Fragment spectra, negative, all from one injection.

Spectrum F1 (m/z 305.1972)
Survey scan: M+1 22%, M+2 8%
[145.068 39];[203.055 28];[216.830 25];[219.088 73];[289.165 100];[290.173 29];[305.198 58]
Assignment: Ion formula probably C15H29O6-. A better scan would help confirm this. tR 14.4 min.
Peaks:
- 219.088: C9H15O6- loss of C6H14
- 289.165: C14H25O6- loss of CH4
- 305.198: C15H29O6- (precursor)
Structure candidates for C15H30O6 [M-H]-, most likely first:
- CCCCCCCCCOC1OC(CO)C(O)C(O)C1O 0.10
- none of these 0.90

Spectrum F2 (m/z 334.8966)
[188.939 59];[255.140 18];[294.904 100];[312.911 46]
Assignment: Reads as inorganic or metal-containing ion. tR 12.1 min.

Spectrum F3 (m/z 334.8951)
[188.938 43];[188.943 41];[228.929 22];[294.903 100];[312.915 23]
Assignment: Reads as inorganic or metal-containing ion. tR 15.0 min.

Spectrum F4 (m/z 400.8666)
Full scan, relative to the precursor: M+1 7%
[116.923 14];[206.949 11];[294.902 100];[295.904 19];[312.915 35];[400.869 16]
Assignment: Reads as inorganic or metal-containing ion. tR 12.1 min.

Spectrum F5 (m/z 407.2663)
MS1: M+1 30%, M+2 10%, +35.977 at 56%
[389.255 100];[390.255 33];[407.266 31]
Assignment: Ion formula probably C20H39O8-. A better scan would help confirm this. tR 14.3 min.
Peaks:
- 389.255: C20H37O7- loss of H2O
- 407.266: C20H39O8- (precursor)

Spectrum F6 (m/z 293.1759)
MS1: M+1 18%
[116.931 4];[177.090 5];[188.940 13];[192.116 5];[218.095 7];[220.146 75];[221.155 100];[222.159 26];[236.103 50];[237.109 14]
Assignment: Ion formula C17H25O4-; adduct and structure open. A better scan would help confirm this. tR 13.8 min.
Peaks:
- 220.146: C14H20O2-•
- 221.155: C14H21O2- loss of C3H4O2

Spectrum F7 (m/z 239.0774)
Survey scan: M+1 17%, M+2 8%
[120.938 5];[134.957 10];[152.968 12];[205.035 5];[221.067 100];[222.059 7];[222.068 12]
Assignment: Ion C8H15O8-, likely [M-H]- of C8H16O8; structure open. A better scan would help confirm this. tR 13.7 min.
Peaks:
- 152.968: C2HO8- loss of C6H14
- 205.035: C7H9O7- loss of CH6O
- 221.067: C8H13O7- loss of H2O

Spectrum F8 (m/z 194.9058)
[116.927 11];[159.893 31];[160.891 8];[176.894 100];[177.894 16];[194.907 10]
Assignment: Reads as inorganic or metal-containing ion. tR 12.1 min.

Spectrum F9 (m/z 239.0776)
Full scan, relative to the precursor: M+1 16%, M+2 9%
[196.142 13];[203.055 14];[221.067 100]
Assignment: Ion C8H15O8-, likely [M-H]- of C8H16O8; structure open. tR 13.6 min.
Peaks:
- 203.055: C8H11O6- loss of 2 H2O
- 221.067: C8H13O7- loss of H2O
Structure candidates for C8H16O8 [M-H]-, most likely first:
- 2,3,4,5,6,8-hexahydroxyoctanoic acid, O=C(O)C(O)C(O)C(O)C(O)C(O)CCO 0.04
- 3,4,5,6,7,8-hexahydroxyoctanoic acid, O=C(O)CC(O)C(O)C(O)C(O)C(O)CO 0.04
- 2,4,5,6,7,8-hexahydroxyoctanoic acid, O=C(O)C(O)CC(O)C(O)C(O)C(O)CO (in silico) 0.03
- none of these 0.89

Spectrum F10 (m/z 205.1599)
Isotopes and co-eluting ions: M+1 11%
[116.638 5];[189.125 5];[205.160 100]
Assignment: Ion formula C14H21O-; adduct and structure open. A better scan would help confirm this. tR 14.6 min.

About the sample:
Source: Asparagopsis taxiformis
Instrument: Bruker timsTOF
Sample: material: gametophyte thalli; sampling year: 2021; time: Summer; chromatography: Reversed phase; Phenomenex Kinetex C18 (50 x 2.1mm,1.7um); fractiontype: F'
Project: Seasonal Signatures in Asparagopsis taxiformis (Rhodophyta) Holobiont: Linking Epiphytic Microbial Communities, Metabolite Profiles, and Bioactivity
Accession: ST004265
